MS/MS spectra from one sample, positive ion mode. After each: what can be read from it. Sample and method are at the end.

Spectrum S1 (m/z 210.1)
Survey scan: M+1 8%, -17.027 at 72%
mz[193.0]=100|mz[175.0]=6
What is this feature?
The ion is C6H12NO7+. This scan alone may not settle the call. Retention 10.1 min. Collision energy 35.

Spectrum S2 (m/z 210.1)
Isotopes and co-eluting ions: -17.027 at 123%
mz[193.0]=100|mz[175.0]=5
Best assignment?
The ion is C6H12NO7+. This scan alone may not settle the call. Retention 10.1 min. Collision energy 35.

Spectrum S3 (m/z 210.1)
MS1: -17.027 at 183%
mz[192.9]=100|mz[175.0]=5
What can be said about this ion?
The ion is C6H12NO7+. This scan alone may not settle the call. Retention 10.1 min. Collision energy 35.

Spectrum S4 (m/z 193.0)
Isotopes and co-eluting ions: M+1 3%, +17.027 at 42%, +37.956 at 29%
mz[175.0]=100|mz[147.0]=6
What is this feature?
The ion is C6H9O7+. This scan alone may not settle the call. Retention 10.2 min. Collision energy 35.

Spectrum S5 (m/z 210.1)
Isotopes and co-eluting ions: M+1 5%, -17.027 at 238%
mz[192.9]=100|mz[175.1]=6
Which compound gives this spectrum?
The ion is C6H12NO7+. This scan alone may not settle the call. Retention 10.2 min. Collision energy 35.

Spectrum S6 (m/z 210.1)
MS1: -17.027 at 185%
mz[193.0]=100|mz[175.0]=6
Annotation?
The ion is C6H12NO7+. This scan alone may not settle the call. Retention 10.2 min. Collision energy 35.

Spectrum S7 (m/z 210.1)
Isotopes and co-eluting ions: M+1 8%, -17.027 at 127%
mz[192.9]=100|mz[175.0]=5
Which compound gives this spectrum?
The ion is C6H12NO7+. This scan alone may not settle the call. Retention 10.2 min. Collision energy 35.

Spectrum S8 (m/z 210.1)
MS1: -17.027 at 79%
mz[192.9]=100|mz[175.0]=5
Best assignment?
The ion is C6H12NO7+. This scan alone may not settle the call. Retention 10.3 min. Collision energy 35.

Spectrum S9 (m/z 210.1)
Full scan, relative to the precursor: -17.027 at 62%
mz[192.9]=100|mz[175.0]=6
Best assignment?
The ion is C6H12NO7+. This scan alone may not settle the call. Retention 10.3 min. Collision energy 35.

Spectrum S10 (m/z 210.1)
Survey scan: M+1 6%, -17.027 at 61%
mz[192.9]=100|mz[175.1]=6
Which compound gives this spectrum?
The ion is C6H12NO7+. This scan alone may not settle the call. Retention 10.3 min. Collision energy 35.

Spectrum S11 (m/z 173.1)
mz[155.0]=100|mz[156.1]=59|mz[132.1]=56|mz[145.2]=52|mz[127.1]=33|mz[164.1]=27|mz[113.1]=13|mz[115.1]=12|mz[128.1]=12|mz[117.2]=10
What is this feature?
Ion formula probably C8H17N2O2+. This scan alone may not settle the call. Retention 11.5 min. Collision energy 35.

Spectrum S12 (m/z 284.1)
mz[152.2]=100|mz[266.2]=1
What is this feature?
Ion formula probably C10H14N5O5+. This scan alone may not settle the call. Retention 11.6 min. Collision energy 35.

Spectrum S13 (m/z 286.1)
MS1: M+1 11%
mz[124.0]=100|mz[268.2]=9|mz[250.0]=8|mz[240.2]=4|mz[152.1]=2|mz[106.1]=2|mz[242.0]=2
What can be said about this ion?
Ion formula probably C11H16N3O6+. This ion alone may not settle the call. Estimated probability 0.85. Retention 11.7 min. Collision energy 35.

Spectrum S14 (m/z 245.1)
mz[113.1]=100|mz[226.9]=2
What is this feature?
The ion is C9H13N2O6+. This scan alone may not settle the call. Retention 11.7 min. Collision energy 35.

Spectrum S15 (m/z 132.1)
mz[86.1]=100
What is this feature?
Ion formula probably C6H14NO2+. This scan alone may not settle the call. Retention 11.9 min. Collision energy 35.

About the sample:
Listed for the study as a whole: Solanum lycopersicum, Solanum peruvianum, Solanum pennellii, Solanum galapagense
Mass spectrometer: LTQ-FT (Thermo Fisher Scientific)
Sample: tissue: fruit; cultivar: LA1777; organism: Solanum habrochaites
Project: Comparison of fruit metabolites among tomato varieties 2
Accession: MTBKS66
